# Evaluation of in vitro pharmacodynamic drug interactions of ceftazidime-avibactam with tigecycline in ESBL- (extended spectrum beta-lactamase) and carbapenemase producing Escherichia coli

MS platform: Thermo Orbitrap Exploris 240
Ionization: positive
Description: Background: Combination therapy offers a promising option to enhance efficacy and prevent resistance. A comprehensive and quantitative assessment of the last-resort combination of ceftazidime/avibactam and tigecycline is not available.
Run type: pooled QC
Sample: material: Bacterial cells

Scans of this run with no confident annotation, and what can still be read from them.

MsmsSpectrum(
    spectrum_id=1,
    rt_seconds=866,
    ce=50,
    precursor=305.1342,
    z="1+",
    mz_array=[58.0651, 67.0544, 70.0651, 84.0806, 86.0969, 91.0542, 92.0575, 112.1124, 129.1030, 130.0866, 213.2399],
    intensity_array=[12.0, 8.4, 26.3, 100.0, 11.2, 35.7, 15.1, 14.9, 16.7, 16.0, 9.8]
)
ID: Best ion formula, uncertain: C12H21N2O7+.
Fragment ions: m/z 58.0651 C3H8N+ | m/z 67.0544 C5H7+ | m/z 70.0651 C4H8N+ | m/z 84.0806 C5H10N+ | m/z 86.0969 C5H12N+ | m/z 91.0542 C7H7+ | m/z 112.1124 C7H14N+ | m/z 129.1030 C6H13N2O+ | m/z 130.0866 C6H12NO2+
Chance of each structure: NCCCCC(N)C(=O)OC1OC(C(=O)O)C(O)C(O)C1O as [M+H-H2O]+ (in silico), p=13% | NCCCCC(N)C(=O)OC1=C(O)C(=O)OC1C(O)CO as [M+H]+, p=7% | NCCCCC(N)C(=O)OCC(O)C1OC(=O)C(O)=C1O as [M+H]+, p=6% | NCCCCC(N)C(=O)OC1=C(O)C(C(O)CO)OC1=O as [M+H]+, p=4% | not listed, p=70%

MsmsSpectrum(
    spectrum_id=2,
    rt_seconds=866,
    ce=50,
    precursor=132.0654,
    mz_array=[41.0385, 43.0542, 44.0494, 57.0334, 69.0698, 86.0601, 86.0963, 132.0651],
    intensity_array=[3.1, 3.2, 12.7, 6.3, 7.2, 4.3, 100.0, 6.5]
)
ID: Composition C5H10NO3+; not identified further. Much of the strong signal is not assigned to this ion. The spectrum may be mixed.

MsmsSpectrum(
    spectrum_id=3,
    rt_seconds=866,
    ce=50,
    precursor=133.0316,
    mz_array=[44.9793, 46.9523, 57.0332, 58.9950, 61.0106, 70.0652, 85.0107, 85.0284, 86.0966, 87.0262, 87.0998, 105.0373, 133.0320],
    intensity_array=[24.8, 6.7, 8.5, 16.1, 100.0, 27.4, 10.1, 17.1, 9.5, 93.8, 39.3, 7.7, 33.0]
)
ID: Mass differences fit CH2O2 to 87.0262. Low-mass fragments fit 85.0284 C4H5O2+, 57.0332 C3H5O+. The spectrum may be mixed.

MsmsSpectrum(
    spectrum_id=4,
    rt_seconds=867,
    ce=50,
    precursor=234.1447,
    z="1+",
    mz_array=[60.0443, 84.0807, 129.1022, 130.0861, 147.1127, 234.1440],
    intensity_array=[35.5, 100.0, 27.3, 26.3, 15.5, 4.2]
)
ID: Likely Seryl-lysine, NCCCCC(NC(=O)C(N)CO)C(=O)O or a close isomer (C9H19N3O4, [M+H]+). Class: Carboxylic acids and derivatives.
Fragment ions: m/z 60.0443 C2H6NO+ | m/z 84.0807 C5H10N+ | m/z 129.1022 C6H13N2O+ | m/z 130.0861 C6H12NO2+ | m/z 147.1127 C6H15N2O2+ (C3H5NO2 lost) | m/z 234.1440 precursor
Chance of each structure for C9H19N3O4 [M+H]+: Seryl-lysine, NCCCCC(NC(=O)C(N)CO)C(=O)O, p=78% | not listed, p=22%

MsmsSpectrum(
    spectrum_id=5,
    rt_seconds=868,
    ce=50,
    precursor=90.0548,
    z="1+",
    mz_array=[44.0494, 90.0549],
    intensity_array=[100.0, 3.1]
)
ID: [M+H]+ of C3H7NO2; best candidate, uncertain: Alanine, CC(N)C(=O)O.
Fragment ions: m/z 44.0494 C2H6N+ (CH2O2 lost) | m/z 90.0549 precursor
Chance of each structure for C3H7NO2 [M+H]+: Alanine, CC(N)C(=O)O, p=65% | Sarcosine, CNCC(=O)O, p=6% | not listed, p=29%

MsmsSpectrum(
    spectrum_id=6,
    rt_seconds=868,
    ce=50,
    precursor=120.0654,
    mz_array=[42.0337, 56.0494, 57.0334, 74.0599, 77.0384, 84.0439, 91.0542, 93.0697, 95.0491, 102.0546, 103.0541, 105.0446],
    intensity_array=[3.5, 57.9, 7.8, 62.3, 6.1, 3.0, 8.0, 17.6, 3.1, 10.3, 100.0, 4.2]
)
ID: Composition C4H10NO3+; not identified further.
Fragment ions: m/z 56.0494 C3H6N+ (CH2O2 + H2O lost) | m/z 57.0334 C3H5O+ (CH5NO2 lost) | m/z 74.0599 C3H8NO+ (CH2O2 lost) | m/z 102.0546 C4H8NO2+ (H2O lost)

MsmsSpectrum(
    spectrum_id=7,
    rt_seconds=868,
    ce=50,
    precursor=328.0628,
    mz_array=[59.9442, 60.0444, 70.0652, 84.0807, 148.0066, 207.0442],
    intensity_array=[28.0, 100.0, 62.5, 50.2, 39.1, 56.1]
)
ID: C9H18N3O6S2+; most likely C9H17N3O6S2 as [M+H]+. No structure assigned. This scan alone may not settle the call.
Fragment ions: m/z 60.0444 C2H6NO+ | m/z 70.0652 C4H8N+ | m/z 84.0807 C5H10N+ | m/z 148.0066 C4H6NO3S+ | m/z 207.0442 C6H11N2O4S+
Chance of each structure for C9H17N3O6S2 [M+H]+: NC(CSSCC(NC(=O)C(N)CO)C(=O)O)C(=O)O (in silico), p=15% | NC(CSSC(C(=O)C(N)CO)C(N)C(=O)O)C(=O)O, p=3% | NC(CSSCC(N)C(=O)NC(CO)C(=O)O)C(=O)O (in silico), p=3% | not listed, p=79%

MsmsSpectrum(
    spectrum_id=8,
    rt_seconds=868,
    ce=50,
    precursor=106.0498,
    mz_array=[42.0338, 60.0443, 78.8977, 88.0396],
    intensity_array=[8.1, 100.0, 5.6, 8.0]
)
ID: Likely SERINE, NC(CO)C(=O)O (C3H7NO3, [M+H]+).
Fragment ions: m/z 42.0338 C2H4N+ (CH2O2 + H2O lost) | m/z 60.0443 C2H6NO+ (CH2O2 lost) | m/z 88.0396 C3H6NO2+ (H2O lost)
Chance of each structure for C3H7NO3 [M+H]+: SERINE, NC(CO)C(=O)O, p=72% | not listed, p=28%

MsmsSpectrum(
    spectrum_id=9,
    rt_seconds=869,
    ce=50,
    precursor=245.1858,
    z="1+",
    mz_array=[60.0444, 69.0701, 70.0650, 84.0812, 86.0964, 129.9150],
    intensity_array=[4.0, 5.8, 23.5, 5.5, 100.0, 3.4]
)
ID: [M+H]+ of C12H24N2O3; a weak lead is H-Leu-Ile-OH, CCC(C)C(NC(=O)C(N)CC(C)C)C(=O)O or something close to it. Class: Carboxylic acids and derivatives.
Fragment ions: m/z 69.0701 C5H9+ | m/z 70.0650 C4H8N+ | m/z 84.0812 C5H10N+ | m/z 86.0964 C5H12N+

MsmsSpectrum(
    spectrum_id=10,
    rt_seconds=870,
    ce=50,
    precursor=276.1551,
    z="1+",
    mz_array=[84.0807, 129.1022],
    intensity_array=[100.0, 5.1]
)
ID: [M+H]+ of C11H21N3O5; a weak lead is lysylglutamic acid, NCCCCC(N)C(=O)NC(CCC(=O)O)C(=O)O or something close to it.
Fragment ions: m/z 84.0807 C5H10N+ | m/z 129.1022 C6H13N2O+
Chance of each structure for C11H21N3O5 [M+H]+: lysylglutamic acid, NCCCCC(N)C(=O)NC(CCC(=O)O)C(=O)O, p=54% | gamma-Glutamyllysine, NCCCCC(NC(=O)CCC(N)C(=O)O)C(=O)O, p=3% | not listed, p=43%

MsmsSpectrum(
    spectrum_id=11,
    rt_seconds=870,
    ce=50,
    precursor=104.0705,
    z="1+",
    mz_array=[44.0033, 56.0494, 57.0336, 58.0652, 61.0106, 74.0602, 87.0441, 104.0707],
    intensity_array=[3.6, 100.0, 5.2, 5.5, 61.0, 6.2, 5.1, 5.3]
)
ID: C4H10NO2+; most likely C4H9NO2 as [M+H]+. No structure assigned.
Fragment ions: m/z 56.0494 C3H6N+ (CH4O2 lost) | m/z 57.0336 C3H5O+ (CH5NO lost) | m/z 58.0652 C3H8N+ (CH2O2 lost) | m/z 74.0602 C3H8NO+ (CH2O lost) | m/z 87.0441 C4H7O2+ (NH3 lost) | m/z 104.0707 precursor
Chance of each structure for C4H9NO2 [M+H]+: (3-aminooxetan-3-yl)methanol, NC1(CO)COC1, p=11% | not listed, p=89%

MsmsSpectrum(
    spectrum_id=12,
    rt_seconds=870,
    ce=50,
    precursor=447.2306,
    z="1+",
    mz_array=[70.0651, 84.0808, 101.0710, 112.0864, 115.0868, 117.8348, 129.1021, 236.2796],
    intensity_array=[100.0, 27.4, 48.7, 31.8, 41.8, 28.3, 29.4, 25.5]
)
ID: C16H31N8O7+; most likely C16H30N8O7 as [M+H]+. No structure assigned. This scan alone may not settle the call.
Fragment ions: m/z 70.0651 C4H8N+ | m/z 84.0808 C5H10N+ | m/z 101.0710 C4H9N2O+ | m/z 112.0864 C5H10N3+ | m/z 115.0868 C5H11N2O+ | m/z 129.1021 C6H13N2O+

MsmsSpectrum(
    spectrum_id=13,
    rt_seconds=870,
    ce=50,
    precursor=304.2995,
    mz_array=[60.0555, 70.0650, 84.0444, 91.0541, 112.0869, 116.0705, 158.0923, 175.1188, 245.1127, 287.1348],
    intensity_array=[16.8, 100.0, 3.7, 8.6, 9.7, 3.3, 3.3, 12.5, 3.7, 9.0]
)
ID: [M]+ of C21H38N; a weak lead is Benzododecinium, CCCCCCCCCCCC[N+](C)(C)Cc1ccccc1 or something close to it. The spectrum may be mixed.
Fragment ions: m/z 70.0650 C4H8N+ | m/z 91.0541 C7H7+
Chance of each structure for C21H38N [M]+: Benzododecinium, CCCCCCCCCCCC[N+](C)(C)Cc1ccccc1, p=68% | not listed, p=32%

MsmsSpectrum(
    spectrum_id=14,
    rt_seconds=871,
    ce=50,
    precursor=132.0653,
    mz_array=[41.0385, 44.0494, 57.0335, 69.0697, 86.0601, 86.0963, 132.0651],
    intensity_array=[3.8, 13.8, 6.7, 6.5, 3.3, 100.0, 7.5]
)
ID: Composition C5H10NO3+; not identified further. Much of the strong signal is not assigned to this ion. The spectrum may be mixed.

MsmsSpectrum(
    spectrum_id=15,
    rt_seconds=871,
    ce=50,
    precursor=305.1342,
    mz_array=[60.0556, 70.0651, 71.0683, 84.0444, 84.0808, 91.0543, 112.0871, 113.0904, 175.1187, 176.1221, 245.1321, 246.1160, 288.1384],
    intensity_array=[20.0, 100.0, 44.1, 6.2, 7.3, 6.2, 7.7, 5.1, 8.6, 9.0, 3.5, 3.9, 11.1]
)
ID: Best ion formula, uncertain: C12H21N2O7+. The spectrum may be mixed.
Fragment ions: m/z 70.0651 C4H8N+ | m/z 84.0444 C4H6NO+ | m/z 84.0808 C5H10N+ | m/z 91.0543 C7H7+

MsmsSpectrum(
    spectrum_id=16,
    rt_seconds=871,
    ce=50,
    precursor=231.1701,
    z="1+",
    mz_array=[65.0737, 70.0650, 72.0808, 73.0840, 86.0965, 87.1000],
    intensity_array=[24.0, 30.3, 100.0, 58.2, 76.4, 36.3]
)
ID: C11H23N2O3+; most likely C11H22N2O3 as [M+H]+. No structure assigned.
Fragment ions: m/z 70.0650 C4H8N+ | m/z 72.0808 C4H10N+ | m/z 86.0965 C5H12N+
Chance of each structure for C11H22N2O3 [M+H]+: Valylleucine, CC(C)CC(NC(=O)C(N)C(C)C)C(=O)O, p=13% | ValylIsoleucine, CCC(C)C(NC(=O)C(N)C(C)C)C(=O)O, p=9% | not listed, p=78%

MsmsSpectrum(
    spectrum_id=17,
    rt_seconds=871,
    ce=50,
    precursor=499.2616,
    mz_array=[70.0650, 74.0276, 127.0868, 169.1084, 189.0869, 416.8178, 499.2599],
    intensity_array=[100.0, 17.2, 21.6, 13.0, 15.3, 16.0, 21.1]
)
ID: C20H35N8O7+; most likely C20H34N8O7 as [M+H]+. No structure assigned. This scan alone may not settle the call.
Fragment ions: m/z 70.0650 C4H8N+ | m/z 127.0868 C6H11N2O+ | m/z 169.1084 C7H13N4O+ | m/z 189.0869 C7H13N2O4+ | m/z 499.2599 precursor
Chance of each structure for C20H34N8O7 [M+H]+: N=C(N)NCCCC(N)C(=O)NCC(=O)N1CCCC1C(=O)N1CC(O)CC1C(=O)NCC(=O)O (in silico), p=14% | not listed, p=86%

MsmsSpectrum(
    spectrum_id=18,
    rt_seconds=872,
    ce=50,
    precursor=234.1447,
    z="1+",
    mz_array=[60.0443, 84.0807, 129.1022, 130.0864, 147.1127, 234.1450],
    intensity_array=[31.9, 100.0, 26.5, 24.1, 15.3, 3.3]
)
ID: Likely Seryl-lysine, NCCCCC(NC(=O)C(N)CO)C(=O)O or a close isomer (C9H19N3O4, [M+H]+).
Fragment ions: m/z 60.0443 C2H6NO+ | m/z 84.0807 C5H10N+ | m/z 129.1022 C6H13N2O+ | m/z 130.0864 C6H12NO2+ | m/z 147.1127 C6H15N2O2+ (C3H5NO2 lost) | m/z 234.1450 precursor
Chance of each structure for C9H19N3O4 [M+H]+: Seryl-lysine, NCCCCC(NC(=O)C(N)CO)C(=O)O, p=78% | not listed, p=22%

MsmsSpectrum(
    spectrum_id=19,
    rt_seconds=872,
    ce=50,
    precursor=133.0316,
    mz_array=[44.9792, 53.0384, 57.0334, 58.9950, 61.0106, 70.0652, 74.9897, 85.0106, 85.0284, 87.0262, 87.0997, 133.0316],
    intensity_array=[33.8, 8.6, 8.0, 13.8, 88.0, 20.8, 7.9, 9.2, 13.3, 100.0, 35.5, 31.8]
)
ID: Mass differences fit CH2O2 to 87.0262. Low-mass fragments fit 85.0284 C4H5O2+, 57.0334 C3H5O+, 53.0384 C4H5+. The spectrum may be mixed.

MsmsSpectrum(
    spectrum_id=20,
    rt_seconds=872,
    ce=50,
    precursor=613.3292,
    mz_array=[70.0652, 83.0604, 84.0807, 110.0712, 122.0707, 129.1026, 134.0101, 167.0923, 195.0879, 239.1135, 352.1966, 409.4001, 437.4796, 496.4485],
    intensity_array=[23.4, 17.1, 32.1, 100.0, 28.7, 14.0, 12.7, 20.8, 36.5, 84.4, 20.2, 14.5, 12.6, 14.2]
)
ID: C26H45N8O9+; most likely C26H44N8O9 as [M+H]+. No structure assigned.
Fragment ions: m/z 70.0652 C4H8N+ | m/z 83.0604 C4H7N2+ | m/z 84.0807 C5H10N+ | m/z 110.0712 C5H8N3+ | m/z 122.0707 C6H8N3+ | m/z 129.1026 C6H13N2O+ | m/z 167.0923 C7H11N4O+ | m/z 195.0879 C8H11N4O2+ | m/z 239.1135 C10H15N4O3+

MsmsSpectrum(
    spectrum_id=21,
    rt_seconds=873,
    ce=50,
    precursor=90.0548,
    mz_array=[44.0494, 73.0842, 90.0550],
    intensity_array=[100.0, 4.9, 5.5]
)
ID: [M+H]+ of C3H7NO2; best candidate, uncertain: Alanine, CC(N)C(=O)O.
Fragment ions: m/z 44.0494 C2H6N+ (CH2O2 lost) | m/z 90.0550 precursor
Chance of each structure for C3H7NO2 [M+H]+: Alanine, CC(N)C(=O)O, p=65% | Sarcosine, CNCC(=O)O, p=6% | not listed, p=29%

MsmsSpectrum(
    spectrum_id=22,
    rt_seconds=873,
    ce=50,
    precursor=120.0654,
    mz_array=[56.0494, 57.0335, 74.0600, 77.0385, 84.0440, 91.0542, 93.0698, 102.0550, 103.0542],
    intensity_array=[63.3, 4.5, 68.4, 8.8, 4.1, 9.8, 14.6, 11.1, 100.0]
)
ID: Composition C4H10NO3+; not identified further.
Fragment ions: m/z 56.0494 C3H6N+ (CH2O2 + H2O lost) | m/z 57.0335 C3H5O+ (CH5NO2 lost) | m/z 74.0600 C3H8NO+ (CH2O2 lost) | m/z 84.0440 C4H6NO+ (2 H2O lost) | m/z 102.0550 C4H8NO2+ (H2O lost)

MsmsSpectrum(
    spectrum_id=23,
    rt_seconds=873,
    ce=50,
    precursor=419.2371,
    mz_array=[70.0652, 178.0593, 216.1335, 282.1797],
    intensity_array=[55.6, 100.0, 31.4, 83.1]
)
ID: C18H32N6NaO4+; most likely C18H32N6O4 as [M+Na]+. No structure assigned.
Fragment ions: m/z 70.0652 C4H8N+ | m/z 178.0593 C6H9N3NaO2+ | m/z 216.1335 C9H18N3O3+
Chance of each structure for C18H32N6O4 [M+Na]+: CCC(C)C(NC(=O)C(N)CCCCN)C(=O)NC(Cc1cnc[nH]1)C(=O)O, p=7% | CC(C)CC(N)C(=O)NC(CCCCN)C(=O)NC(Cc1cnc[nH]1)C(=O)O, p=4% | CC(C)CC(NC(=O)C(N)CCCCN)C(=O)NC(Cc1cnc[nH]1)C(=O)O, p=3% | not listed, p=86%

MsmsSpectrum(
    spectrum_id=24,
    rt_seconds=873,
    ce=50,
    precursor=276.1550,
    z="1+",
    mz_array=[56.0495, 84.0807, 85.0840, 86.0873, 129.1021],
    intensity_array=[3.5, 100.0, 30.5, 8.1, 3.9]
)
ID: [M+H]+ of C11H21N3O5; a weak lead is lysylglutamic acid, NCCCCC(N)C(=O)NC(CCC(=O)O)C(=O)O or something close to it.
Fragment ions: m/z 84.0807 C5H10N+
Chance of each structure for C11H21N3O5 [M+H]+: lysylglutamic acid, NCCCCC(N)C(=O)NC(CCC(=O)O)C(=O)O, p=50% | gamma-Glutamyllysine, NCCCCC(NC(=O)CCC(N)C(=O)O)C(=O)O, p=3% | not listed, p=47%

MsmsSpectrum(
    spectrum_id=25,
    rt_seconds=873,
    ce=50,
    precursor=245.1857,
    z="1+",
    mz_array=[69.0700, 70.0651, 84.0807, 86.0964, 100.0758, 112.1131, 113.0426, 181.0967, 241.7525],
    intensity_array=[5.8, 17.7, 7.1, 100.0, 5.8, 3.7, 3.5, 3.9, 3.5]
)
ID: [M+H]+ of C12H24N2O3; a weak lead is H-Leu-Ile-OH, CCC(C)C(NC(=O)C(N)CC(C)C)C(=O)O or something close to it.
Fragment ions: m/z 69.0700 C5H9+ | m/z 70.0651 C4H8N+ | m/z 84.0807 C5H10N+ | m/z 86.0964 C5H12N+ | m/z 100.0758 C5H10NO+

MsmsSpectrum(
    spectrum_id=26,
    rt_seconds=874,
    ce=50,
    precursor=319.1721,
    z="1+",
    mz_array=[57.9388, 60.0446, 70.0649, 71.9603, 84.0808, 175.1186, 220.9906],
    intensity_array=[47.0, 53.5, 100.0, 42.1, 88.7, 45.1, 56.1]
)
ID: C11H23N6O5+; most likely C11H22N6O5 as [M+H]+. No structure assigned. Class: Polypeptides. This scan alone may not settle the call.
Fragment ions: m/z 60.0446 C2H6NO+ | m/z 70.0649 C4H8N+ | m/z 84.0808 C5H10N+ | m/z 175.1186 C6H15N4O2+
Chance of each structure for C11H22N6O5 [M+H]+: Gly-Ser-Arg, NCC(=O)NC(CO)C(=O)NC(CCCN=C(N)N)C(=O)O, p=32% | not listed, p=68%

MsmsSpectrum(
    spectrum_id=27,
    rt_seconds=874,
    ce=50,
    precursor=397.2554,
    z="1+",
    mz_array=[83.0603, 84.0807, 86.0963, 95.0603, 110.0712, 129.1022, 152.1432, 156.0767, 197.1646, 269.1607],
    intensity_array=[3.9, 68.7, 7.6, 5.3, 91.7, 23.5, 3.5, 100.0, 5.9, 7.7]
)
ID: [M+H]+ of C18H32N6O4; a weak lead is CC(C)CC(NC(=O)C(Cc1cnc[nH]1)NC(=O)C(N)CCCCN)C(=O)O or something close to it.
Fragment ions: m/z 84.0807 C5H10N+ | m/z 86.0963 C5H12N+ | m/z 95.0603 C5H7N2+ | m/z 110.0712 C5H8N3+ | m/z 129.1022 C6H13N2O+ | m/z 156.0767 C6H10N3O2+ | m/z 197.1646 C11H21N2O+ | m/z 269.1607 C12H21N4O3+

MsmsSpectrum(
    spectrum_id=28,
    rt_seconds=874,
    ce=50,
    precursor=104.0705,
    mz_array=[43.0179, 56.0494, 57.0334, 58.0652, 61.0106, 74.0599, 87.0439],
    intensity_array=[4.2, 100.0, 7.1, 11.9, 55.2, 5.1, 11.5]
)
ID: C4H10NO2+; most likely C4H9NO2 as [M+H]+. No structure assigned.
Fragment ions: m/z 43.0179 C2H3O+ (C2H7NO lost) | m/z 56.0494 C3H6N+ (CH4O2 lost) | m/z 57.0334 C3H5O+ (CH5NO lost) | m/z 58.0652 C3H8N+ (CH2O2 lost) | m/z 74.0599 C3H8NO+ (CH2O lost) | m/z 87.0439 C4H7O2+ (NH3 lost)
Chance of each structure for C4H9NO2 [M+H]+: (3-aminooxetan-3-yl)methanol, NC1(CO)COC1, p=11% | not listed, p=89%

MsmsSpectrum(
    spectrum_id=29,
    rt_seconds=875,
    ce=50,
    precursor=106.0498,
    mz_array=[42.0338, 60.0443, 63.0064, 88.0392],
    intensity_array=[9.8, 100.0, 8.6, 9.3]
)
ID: Likely SERINE, NC(CO)C(=O)O (C3H7NO3, [M+H]+).
Fragment ions: m/z 42.0338 C2H4N+ (CH2O2 + H2O lost) | m/z 60.0443 C2H6NO+ (CH2O2 lost) | m/z 88.0392 C3H6NO2+ (H2O lost)
Chance of each structure for C3H7NO3 [M+H]+: SERINE, NC(CO)C(=O)O, p=72% | not listed, p=28%
